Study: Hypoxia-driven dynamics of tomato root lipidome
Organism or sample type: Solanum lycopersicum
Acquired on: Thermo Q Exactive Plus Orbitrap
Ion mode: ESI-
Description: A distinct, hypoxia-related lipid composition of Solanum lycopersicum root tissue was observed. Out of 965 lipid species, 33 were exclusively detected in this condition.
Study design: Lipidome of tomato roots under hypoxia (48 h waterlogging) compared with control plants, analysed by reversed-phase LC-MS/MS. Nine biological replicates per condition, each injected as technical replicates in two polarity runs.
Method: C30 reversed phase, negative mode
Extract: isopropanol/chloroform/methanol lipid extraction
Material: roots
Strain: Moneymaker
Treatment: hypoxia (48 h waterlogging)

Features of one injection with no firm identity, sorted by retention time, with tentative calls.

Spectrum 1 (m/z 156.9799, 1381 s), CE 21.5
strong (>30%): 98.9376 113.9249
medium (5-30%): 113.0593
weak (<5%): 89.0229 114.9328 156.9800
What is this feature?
Likely inorganic or metal-containing ion.

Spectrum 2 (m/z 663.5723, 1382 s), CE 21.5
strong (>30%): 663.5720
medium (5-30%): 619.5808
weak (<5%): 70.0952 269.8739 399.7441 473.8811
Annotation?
Likely inorganic or metal-containing ion.

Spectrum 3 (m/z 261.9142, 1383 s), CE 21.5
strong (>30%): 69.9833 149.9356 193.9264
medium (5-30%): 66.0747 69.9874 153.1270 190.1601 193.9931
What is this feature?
Likely inorganic or metal-containing ion.

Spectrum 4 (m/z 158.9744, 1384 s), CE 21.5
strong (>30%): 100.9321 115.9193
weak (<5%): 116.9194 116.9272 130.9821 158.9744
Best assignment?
Likely inorganic or metal-containing ion.

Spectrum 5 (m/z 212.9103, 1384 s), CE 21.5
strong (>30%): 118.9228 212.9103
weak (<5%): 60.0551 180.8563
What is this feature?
Likely inorganic or metal-containing ion. A better scan would help confirm this.

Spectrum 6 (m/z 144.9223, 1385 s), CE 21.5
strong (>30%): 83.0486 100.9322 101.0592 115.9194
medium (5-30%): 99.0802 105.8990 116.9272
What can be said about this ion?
Likely inorganic or metal-containing ion.

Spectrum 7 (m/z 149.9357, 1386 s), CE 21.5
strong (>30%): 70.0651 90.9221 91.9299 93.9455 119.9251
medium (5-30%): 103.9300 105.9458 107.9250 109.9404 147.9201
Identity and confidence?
Likely inorganic or metal-containing ion.

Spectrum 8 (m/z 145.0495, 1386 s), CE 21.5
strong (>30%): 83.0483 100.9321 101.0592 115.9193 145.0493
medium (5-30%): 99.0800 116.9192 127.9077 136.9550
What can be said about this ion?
Likely inorganic or metal-containing ion. A better scan would help confirm this. The spectrum may be mixed.

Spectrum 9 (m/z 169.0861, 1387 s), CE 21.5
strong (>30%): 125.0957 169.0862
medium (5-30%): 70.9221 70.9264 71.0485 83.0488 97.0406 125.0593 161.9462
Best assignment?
Mass differences fit CO2 to 125.0957. No confident formula. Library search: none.

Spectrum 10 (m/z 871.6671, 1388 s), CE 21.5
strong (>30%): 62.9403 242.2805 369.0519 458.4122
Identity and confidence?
Tentative composition C53H91O9-. A better scan would help confirm this. Much of the strong signal is not assigned to this ion.

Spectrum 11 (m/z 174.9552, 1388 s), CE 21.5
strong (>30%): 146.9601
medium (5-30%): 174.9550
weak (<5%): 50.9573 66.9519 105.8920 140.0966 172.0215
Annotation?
Likely inorganic or metal-containing ion.

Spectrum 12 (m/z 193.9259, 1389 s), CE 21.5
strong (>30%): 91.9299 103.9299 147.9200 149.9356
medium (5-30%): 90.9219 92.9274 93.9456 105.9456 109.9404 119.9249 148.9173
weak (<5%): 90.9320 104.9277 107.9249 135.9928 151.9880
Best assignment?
Likely inorganic or metal-containing ion.

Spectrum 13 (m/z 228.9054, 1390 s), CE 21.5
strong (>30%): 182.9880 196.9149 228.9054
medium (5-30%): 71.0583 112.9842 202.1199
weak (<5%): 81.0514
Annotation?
Likely inorganic or metal-containing ion.

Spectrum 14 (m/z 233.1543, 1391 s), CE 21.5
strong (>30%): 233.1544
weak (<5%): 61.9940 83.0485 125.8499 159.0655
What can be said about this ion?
Likely inorganic or metal-containing ion. A better scan would help confirm this.

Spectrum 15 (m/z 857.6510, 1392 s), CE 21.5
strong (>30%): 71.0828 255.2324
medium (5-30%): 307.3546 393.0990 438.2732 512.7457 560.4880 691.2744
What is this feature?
Tentative composition C52H89O9-. Much of the strong signal is not assigned to this ion.
